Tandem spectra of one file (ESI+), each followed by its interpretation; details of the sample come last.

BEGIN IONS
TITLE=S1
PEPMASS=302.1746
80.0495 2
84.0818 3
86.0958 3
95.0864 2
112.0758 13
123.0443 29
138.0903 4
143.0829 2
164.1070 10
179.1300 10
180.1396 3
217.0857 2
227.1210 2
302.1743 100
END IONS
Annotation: C18H24NO3+; most likely C18H23NO3 as [M+H]+. No structure assigned. Retention 189 s.
Candidates for C18H23NO3 [M+H]+, with the chance of each: O=C(C=CC=CCCc1ccc(O)c(O)c1)N1CCCCC1 (in silico), p=19%; other, p=81%
Assigned peaks: 80.0495: C5H6N+; 86.0958: C5H12N+; 95.0864: C7H11+; 112.0758: C6H10NO+ (C12H14O2 lost); 123.0443: C7H7O2+ (C11H17NO lost); 164.1070: C10H14NO+ (C8H10O2 lost); 179.1300: C11H17NO+•; 217.0857: C13H13O3+ (C5H11N lost); 302.1743: C18H24NO3+ precursor

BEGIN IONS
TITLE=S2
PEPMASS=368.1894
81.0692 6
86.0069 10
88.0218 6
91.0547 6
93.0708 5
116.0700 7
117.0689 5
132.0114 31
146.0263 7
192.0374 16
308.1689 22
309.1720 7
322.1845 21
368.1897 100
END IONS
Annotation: Ion formula probably C19H30NO4S+. This scan alone may not settle the call. Retention 193 s.

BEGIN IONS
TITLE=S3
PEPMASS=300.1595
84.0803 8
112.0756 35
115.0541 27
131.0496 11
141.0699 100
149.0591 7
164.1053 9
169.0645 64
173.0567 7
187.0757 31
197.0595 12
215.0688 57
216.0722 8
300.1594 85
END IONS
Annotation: Tentatively O=C(C=CC=CC=Cc1ccc(O)c(O)c1)N1CCCCC1 (C18H21NO3, [M+H]+). Retention 193 s.
Candidates for C18H21NO3 [M+H]+, with the chance of each: O=C(C=CC=CC=Cc1ccc(O)c(O)c1)N1CCCCC1, p=52%; other, p=48%
Assigned peaks: 84.0803: C5H10N+; 112.0756: C6H10NO+ (C12H12O2 lost); 115.0541: C9H7+ (C9H15NO3 lost); 131.0496: C9H7O+ (C9H15NO2 lost); 141.0699: C11H9+ (C7H13NO3 lost); 149.0591: C9H9O2+ (C9H13NO lost); 169.0645: C12H9O+ (C6H13NO2 lost); 187.0757: C12H11O2+ (C6H11NO lost); 197.0595: C13H9O2+ (C5H13NO lost); 300.1594: C18H22NO3+ precursor

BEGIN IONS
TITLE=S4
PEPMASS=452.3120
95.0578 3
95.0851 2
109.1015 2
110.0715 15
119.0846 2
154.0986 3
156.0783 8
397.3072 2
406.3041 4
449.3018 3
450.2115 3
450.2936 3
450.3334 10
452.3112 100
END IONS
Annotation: C24H42N3O5+; most likely C24H41N3O5 as [M+H]+. No structure assigned. Retention 194 s.

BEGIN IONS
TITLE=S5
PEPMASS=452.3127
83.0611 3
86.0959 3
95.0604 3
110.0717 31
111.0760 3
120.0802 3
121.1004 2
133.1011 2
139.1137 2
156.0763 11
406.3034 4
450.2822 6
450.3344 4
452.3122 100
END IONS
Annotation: C24H42N3O5+; most likely C24H41N3O5 as [M+H]+. No structure assigned. This scan alone may not settle the call. Retention 192 s.
Assigned peaks: 83.0611: C4H7N2+; 86.0959: C5H12N+; 95.0604: C5H7N2+; 110.0717: C5H8N3+; 120.0802: C8H10N+; 121.1004: C9H13+; 133.1011: C10H13+; 156.0763: C6H10N3O2+; 452.3122: C24H42N3O5+ precursor

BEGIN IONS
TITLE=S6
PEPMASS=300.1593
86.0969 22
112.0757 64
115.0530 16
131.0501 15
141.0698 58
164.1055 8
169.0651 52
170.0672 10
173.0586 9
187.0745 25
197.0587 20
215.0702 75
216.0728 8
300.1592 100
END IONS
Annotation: Tentatively O=C(C=CC=CC=Cc1ccc(O)c(O)c1)N1CCCCC1 (C18H21NO3, [M+H]+). Retention 193 s.
Candidates for C18H21NO3 [M+H]+, with the chance of each: O=C(C=CC=CC=Cc1ccc(O)c(O)c1)N1CCCCC1, p=54%; other, p=46%
Assigned peaks: 86.0969: C5H12N+; 112.0757: C6H10NO+ (C12H12O2 lost); 141.0698: C11H9+ (C7H13NO3 lost); 169.0651: C12H9O+ (C6H13NO2 lost); 187.0745: C12H11O2+ (C6H11NO lost); 197.0587: C13H9O2+ (C5H13NO lost); 215.0702: C13H11O3+ (C5H11N lost); 300.1592: C18H22NO3+ precursor

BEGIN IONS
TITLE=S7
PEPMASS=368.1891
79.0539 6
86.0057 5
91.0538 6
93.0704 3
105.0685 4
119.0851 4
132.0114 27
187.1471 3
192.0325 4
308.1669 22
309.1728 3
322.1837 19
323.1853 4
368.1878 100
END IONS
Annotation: C19H30NO4S+; most likely C19H29NO4S as [M+H]+. No structure assigned. Retention 191 s.
Assigned peaks: 79.0539: C6H7+; 86.0057: C3H4NS+; 91.0538: C7H7+; 93.0704: C7H9+; 119.0851: C9H11+; 132.0114: C4H6NO2S+; 187.1471: C14H19+ (C5H11NO4S lost); 192.0325: C6H10NO4S+ (C13H20 lost); 308.1669: C17H26NO2S+ (C2H4O2 lost); 322.1837: C18H28NO2S+ (CH2O2 lost); 368.1878: C19H30NO4S+ precursor

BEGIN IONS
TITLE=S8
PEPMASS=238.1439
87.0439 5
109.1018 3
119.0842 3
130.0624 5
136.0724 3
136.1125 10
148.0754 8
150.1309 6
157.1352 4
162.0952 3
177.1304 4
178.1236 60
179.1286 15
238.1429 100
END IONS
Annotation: The ion is C13H20NO3+. This scan alone may not settle the call. Retention 193 s.

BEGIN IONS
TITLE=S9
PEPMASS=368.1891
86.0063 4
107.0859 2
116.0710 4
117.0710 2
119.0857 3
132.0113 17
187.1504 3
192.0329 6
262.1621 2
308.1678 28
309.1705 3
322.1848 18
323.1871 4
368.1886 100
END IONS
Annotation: C19H30NO4S+; most likely C19H29NO4S as [M+H]+. No structure assigned. Retention 192 s.
Assigned peaks: 86.0063: C3H4NS+; 107.0859: C8H11+; 116.0710: C5H10NO2+; 119.0857: C9H11+; 132.0113: C4H6NO2S+; 192.0329: C6H10NO4S+ (C13H20 lost); 262.1621: C16H24NS+ (C3H6O4 lost); 308.1678: C17H26NO2S+ (C2H4O2 lost); 368.1886: C19H30NO4S+ precursor

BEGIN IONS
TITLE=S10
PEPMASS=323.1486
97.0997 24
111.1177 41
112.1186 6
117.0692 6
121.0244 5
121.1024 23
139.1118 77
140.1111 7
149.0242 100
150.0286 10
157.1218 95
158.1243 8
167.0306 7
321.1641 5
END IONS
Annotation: C17H23O6+; most likely C17H22O6 as [M+H]+. No structure assigned. This scan alone may not settle the call. Retention 190 s.
Candidates for C17H22O6 [M+H]+, with the chance of each: Mono-carboxy isooctyl phthalate, CC(CCCCCCC(=O)O)OC(=O)c1ccccc1C(=O)O, p=7%; mono(6-carboxy-2-methylheptyl) phthalate, CC(CCCC(C)C(=O)O)COC(=O)c1ccccc1C(=O)O, p=5%; 2-(7-carboxy-4-methylheptoxy)carbonylbenzoic acid, CC(CCCOC(=O)c1ccccc1C(=O)O)CCCC(=O)O, p=4%; 2-(6-carboxy-4,5-dimethylhexan-2-yl)oxycarbonylbenzoic acid, CC(CC(C)C(C)CC(=O)O)OC(=O)c1ccccc1C(=O)O, p=4%; other, p=80%
Assigned peaks: 111.1177: C8H15+; 117.0692: C9H9+; 139.1118: C9H15O+ (C8H8O5 lost); 149.0242: C8H5O3+ (C9H18O3 lost); 157.1218: C9H17O2+ (C8H6O4 lost)

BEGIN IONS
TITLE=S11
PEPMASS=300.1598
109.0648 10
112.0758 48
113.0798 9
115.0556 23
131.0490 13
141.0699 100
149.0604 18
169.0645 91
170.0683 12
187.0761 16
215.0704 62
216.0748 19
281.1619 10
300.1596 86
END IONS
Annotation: Tentatively O=C(C=CC=CC=Cc1ccc(O)c(O)c1)N1CCCCC1 (C18H21NO3, [M+H]+). Retention 194 s.
Candidates for C18H21NO3 [M+H]+, with the chance of each: O=C(C=CC=CC=Cc1ccc(O)c(O)c1)N1CCCCC1, p=64%; other, p=36%
Assigned peaks: 109.0648: C7H9O+ (C11H13NO2 lost); 112.0758: C6H10NO+ (C12H12O2 lost); 131.0490: C9H7O+ (C9H15NO2 lost); 141.0699: C11H9+ (C7H13NO3 lost); 149.0604: C9H9O2+ (C9H13NO lost); 169.0645: C12H9O+ (C6H13NO2 lost); 187.0761: C12H11O2+ (C6H11NO lost); 215.0704: C13H11O3+ (C5H11N lost); 300.1596: C18H22NO3+ precursor

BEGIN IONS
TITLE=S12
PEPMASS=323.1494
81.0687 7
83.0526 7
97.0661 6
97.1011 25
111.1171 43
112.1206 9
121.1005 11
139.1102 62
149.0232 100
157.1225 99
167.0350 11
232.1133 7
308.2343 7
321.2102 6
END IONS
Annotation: C17H23O6+; most likely C17H22O6 as [M+H]+. No structure assigned. This scan alone may not settle the call. Retention 189 s.
Candidates for C17H22O6 [M+H]+, with the chance of each: Mono-carboxy isooctyl phthalate, CC(CCCCCCC(=O)O)OC(=O)c1ccccc1C(=O)O, p=7%; mono(6-carboxy-2-methylheptyl) phthalate, CC(CCCC(C)C(=O)O)COC(=O)c1ccccc1C(=O)O, p=5%; 2-(7-carboxy-4-methylheptoxy)carbonylbenzoic acid, CC(CCCOC(=O)c1ccccc1C(=O)O)CCCC(=O)O, p=4%; 2-(6-carboxy-4,5-dimethylhexan-2-yl)oxycarbonylbenzoic acid, CC(CC(C)C(C)CC(=O)O)OC(=O)c1ccccc1C(=O)O, p=4%; other, p=80%
Assigned peaks: 97.1011: C7H13+; 111.1171: C8H15+; 121.1005: C9H13+; 149.0232: C8H5O3+ (C9H18O3 lost); 157.1225: C9H17O2+ (C8H6O4 lost)

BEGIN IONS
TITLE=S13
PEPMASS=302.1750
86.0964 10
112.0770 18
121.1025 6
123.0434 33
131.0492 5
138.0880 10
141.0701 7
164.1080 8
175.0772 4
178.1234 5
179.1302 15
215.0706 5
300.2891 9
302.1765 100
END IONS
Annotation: C18H24NO3+; most likely C18H23NO3 as [M+H]+. No structure assigned. Retention 190 s.
Assigned peaks: 86.0964: C5H12N+; 123.0434: C7H7O2+ (C11H17NO lost); 131.0492: C9H7O+ (C9H17NO2 lost); 141.0701: C11H9+ (C7H15NO3 lost); 178.1234: C11H16NO+ (C7H8O2 lost); 179.1302: C11H17NO+•; 215.0706: C13H11O3+ (C5H13N lost); 302.1765: C18H24NO3+ precursor

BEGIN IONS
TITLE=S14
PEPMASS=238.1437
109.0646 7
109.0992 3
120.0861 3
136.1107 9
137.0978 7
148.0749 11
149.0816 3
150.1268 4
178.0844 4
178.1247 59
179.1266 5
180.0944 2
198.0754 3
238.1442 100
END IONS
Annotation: The ion is C13H20NO3+. This scan alone may not settle the call. Retention 194 s.

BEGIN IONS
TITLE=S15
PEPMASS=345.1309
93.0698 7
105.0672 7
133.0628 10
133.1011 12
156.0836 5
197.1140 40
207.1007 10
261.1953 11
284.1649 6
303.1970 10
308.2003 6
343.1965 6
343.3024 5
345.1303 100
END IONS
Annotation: Ion formula probably C17H22NaO6+. Retention 190 s.
Assigned peaks: 93.0698: C7H9+; 133.0628: C7H10NaO+; 133.1011: C10H13+; 197.1140: C9H18NaO3+ (C8H4O3 lost); 207.1007: C12H15O3+ (C5H7NaO3 lost); 345.1303: C17H22NaO6+ precursor

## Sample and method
Organism: Homo sapiens
Instrument: maXis
Preparation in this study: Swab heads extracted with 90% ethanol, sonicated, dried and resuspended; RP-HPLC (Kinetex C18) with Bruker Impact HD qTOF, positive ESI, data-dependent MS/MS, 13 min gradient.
Method: RP C18 LC-MS/MS positive, maXis qTOF
Extract: 90% ethanol
Material: feces (swab extract)
Title: AMG 500 antibiotics 09222016
